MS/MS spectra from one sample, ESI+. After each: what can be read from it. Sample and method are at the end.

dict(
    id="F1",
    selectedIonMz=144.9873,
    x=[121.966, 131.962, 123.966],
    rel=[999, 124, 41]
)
Likely inorganic or metal-containing ion. Estimated probability 0.80. Elutes at 291 s.

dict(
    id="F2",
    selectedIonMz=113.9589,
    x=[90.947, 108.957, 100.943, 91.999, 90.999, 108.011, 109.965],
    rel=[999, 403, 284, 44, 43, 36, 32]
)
Likely inorganic or metal-containing ion. Estimated probability 0.80. Elutes at 293 s.

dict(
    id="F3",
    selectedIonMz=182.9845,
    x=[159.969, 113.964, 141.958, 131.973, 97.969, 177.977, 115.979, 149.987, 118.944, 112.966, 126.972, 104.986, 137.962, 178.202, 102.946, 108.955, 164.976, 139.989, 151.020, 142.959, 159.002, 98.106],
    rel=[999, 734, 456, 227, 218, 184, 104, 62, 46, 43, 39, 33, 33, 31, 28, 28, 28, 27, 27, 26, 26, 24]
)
Likely inorganic or metal-containing ion. Estimated probability 0.80. Elutes at 294 s.

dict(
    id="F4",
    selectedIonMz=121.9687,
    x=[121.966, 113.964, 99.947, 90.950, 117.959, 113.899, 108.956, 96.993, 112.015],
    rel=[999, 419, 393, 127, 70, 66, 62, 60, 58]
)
Likely inorganic or metal-containing ion. Estimated probability 0.80. Elutes at 295 s.

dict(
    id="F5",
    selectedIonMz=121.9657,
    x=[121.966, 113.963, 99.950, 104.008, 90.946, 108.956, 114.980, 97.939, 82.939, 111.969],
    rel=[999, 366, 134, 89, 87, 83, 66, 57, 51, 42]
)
Likely inorganic or metal-containing ion. This scan alone may not settle the call. Estimated probability 0.75. Elutes at 297 s.

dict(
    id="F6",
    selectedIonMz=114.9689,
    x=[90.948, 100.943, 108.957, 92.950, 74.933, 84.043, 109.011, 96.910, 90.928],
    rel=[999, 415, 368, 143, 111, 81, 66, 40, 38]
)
Likely inorganic or metal-containing ion. Estimated probability 0.80. Elutes at 303 s.

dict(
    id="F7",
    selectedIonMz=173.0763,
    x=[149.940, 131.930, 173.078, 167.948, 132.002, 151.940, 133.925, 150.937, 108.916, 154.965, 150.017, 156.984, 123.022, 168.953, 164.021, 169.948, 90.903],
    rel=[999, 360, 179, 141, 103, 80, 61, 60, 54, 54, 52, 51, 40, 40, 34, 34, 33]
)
Likely inorganic or metal-containing ion. Estimated probability 0.80. Elutes at 307 s.

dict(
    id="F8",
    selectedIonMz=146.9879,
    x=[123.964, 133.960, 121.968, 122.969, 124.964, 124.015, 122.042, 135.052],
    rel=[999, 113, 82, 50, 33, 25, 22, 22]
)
Likely inorganic or metal-containing ion. Estimated probability 0.80. Elutes at 314 s.

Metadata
Instrument: maXis
Study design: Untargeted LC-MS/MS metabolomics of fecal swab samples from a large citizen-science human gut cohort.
Run details: run type: blank
Study: AmericanGut3K dataset
Tags: Fecal
